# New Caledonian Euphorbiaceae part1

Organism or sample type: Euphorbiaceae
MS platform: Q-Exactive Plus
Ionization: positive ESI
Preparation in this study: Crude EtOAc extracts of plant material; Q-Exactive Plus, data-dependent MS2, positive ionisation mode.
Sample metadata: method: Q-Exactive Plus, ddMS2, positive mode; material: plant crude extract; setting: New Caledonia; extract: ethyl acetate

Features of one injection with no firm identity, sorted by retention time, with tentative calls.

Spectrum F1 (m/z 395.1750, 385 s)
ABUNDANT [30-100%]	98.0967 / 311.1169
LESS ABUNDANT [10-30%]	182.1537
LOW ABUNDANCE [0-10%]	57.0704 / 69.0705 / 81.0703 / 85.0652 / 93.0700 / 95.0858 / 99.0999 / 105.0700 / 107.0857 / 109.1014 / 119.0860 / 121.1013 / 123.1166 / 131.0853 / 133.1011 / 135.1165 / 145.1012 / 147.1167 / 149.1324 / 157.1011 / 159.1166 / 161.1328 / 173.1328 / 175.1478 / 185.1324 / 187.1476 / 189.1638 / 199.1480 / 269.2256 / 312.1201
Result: Low-mass fragments fit 109.1014 C8H13+, 98.0967 C6H12N+, 95.0858 C7H11+, 81.0703 C6H9+.

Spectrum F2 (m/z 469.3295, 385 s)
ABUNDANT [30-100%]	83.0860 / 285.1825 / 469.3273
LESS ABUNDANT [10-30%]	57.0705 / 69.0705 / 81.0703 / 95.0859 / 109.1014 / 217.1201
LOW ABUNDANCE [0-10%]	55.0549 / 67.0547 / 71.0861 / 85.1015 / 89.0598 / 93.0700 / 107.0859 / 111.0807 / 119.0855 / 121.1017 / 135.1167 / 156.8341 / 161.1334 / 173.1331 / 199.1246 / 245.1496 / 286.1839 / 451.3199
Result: Low-mass fragments fit 173.1331 C13H17+, 119.0855 C9H11+, 111.0807 C7H11O+, 109.1014 C8H13+, 107.0859 C8H11+, 95.0859 C7H11+, 93.0700 C7H9+, 89.0598 C4H9O2+, 85.1015 C6H13+, 83.0860 C6H11+, 81.0703 C6H9+, 71.0861 C5H11+, 67.0547 C5H7+.

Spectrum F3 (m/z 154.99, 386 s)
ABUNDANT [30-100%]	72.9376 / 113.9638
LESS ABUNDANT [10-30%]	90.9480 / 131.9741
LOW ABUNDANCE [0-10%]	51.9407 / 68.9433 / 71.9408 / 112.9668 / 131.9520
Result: Likely inorganic or metal-containing ion.

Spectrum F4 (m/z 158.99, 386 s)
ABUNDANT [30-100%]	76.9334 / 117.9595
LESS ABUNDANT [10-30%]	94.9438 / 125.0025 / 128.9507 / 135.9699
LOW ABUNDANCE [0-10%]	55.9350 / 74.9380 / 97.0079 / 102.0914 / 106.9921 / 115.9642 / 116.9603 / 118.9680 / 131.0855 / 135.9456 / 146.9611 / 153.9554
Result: Likely inorganic or metal-containing ion.

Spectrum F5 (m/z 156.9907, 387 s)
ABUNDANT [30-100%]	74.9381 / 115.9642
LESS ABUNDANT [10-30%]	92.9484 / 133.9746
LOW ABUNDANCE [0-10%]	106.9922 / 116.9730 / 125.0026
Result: Likely inorganic or metal-containing ion.

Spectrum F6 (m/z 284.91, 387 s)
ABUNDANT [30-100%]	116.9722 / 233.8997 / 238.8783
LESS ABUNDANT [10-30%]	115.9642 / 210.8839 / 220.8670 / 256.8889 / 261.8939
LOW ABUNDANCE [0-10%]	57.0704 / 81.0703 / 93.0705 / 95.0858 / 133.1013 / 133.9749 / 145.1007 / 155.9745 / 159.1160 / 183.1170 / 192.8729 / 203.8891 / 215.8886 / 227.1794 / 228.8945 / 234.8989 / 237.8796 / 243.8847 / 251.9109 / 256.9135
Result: Likely inorganic or metal-containing ion.

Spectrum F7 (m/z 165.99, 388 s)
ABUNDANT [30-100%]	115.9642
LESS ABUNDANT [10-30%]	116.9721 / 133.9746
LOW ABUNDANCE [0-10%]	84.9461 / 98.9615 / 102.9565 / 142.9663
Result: Likely inorganic or metal-containing ion.

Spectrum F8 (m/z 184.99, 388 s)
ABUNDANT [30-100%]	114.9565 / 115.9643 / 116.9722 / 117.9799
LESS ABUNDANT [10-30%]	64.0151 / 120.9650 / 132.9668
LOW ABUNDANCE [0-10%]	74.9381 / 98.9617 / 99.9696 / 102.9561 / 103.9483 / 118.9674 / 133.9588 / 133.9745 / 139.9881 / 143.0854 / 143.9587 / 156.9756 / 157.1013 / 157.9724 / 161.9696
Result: Likely inorganic or metal-containing ion.

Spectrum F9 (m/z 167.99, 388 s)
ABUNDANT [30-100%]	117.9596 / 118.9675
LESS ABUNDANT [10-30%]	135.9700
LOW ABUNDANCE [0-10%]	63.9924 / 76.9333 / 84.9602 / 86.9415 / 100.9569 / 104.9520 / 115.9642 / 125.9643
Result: Likely inorganic or metal-containing ion.

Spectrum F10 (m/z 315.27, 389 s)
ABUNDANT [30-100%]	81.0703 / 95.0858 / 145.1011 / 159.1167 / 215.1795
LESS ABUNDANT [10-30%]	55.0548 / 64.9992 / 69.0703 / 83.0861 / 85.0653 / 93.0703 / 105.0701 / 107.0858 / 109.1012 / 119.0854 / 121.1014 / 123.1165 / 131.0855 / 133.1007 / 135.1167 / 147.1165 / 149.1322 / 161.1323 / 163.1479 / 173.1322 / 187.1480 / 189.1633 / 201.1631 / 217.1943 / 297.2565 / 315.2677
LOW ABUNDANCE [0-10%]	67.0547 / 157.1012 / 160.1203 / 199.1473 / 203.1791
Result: Low-mass fragments fit 157.1012 C12H13+, 149.1322 C11H17+, 131.0855 C10H11+, 119.0854 C9H11+, 109.1012 C8H13+, 107.0858 C8H11+, 105.0701 C8H9+, 95.0858 C7H11+, 93.0703 C7H9+, 85.0653 C5H9O+, 83.0861 C6H11+, 81.0703 C6H9+, 69.0703 C5H9+, 67.0547 C5H7+.

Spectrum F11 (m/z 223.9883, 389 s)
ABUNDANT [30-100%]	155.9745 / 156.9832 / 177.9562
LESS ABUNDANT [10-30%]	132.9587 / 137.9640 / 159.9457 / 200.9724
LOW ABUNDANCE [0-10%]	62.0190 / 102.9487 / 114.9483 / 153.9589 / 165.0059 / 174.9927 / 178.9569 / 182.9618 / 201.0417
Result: Likely inorganic or metal-containing ion.

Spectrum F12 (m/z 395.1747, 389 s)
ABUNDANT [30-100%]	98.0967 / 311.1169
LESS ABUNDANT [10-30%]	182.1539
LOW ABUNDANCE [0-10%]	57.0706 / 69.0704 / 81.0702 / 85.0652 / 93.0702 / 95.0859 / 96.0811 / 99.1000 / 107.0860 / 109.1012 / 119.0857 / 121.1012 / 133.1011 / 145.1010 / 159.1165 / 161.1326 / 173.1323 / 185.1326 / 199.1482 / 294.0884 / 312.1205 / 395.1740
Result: Low-mass fragments fit 98.0967 C6H12N+, 95.0859 C7H11+.

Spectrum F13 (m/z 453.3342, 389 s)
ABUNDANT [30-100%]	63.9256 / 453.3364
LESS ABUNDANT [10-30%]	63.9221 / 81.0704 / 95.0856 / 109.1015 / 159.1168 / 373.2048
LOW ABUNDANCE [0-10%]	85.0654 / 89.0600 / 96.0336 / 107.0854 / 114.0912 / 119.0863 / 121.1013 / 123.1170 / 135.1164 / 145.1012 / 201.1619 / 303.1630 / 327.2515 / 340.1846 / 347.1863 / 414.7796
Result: Low-mass fragments fit 114.0912 C6H12NO+, 109.1015 C8H13+, 107.0854 C8H11+, 95.0856 C7H11+, 89.0600 C4H9O2+, 81.0704 C6H9+.

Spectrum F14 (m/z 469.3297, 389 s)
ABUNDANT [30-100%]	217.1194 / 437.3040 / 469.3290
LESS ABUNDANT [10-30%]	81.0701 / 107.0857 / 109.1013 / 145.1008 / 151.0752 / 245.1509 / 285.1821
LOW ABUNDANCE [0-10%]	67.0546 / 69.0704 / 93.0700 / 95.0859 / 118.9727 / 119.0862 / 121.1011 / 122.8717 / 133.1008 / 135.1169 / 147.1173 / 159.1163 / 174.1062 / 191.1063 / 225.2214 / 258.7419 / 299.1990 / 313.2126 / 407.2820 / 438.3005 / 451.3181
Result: Low-mass fragments fit 109.1013 C8H13+, 107.0857 C8H11+, 95.0859 C7H11+, 93.0700 C7H9+, 81.0701 C6H9+, 69.0704 C5H9+, 67.0546 C5H7+.

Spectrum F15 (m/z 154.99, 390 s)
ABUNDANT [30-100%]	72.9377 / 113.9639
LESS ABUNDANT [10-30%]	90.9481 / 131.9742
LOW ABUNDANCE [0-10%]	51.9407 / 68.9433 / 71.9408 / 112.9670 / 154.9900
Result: Likely inorganic or metal-containing ion.

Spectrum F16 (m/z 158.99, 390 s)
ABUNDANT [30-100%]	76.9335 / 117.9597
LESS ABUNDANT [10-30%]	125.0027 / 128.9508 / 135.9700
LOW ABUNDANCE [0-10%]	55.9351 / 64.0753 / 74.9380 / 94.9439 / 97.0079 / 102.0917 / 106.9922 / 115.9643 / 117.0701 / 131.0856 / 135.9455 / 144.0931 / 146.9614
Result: Likely inorganic or metal-containing ion.
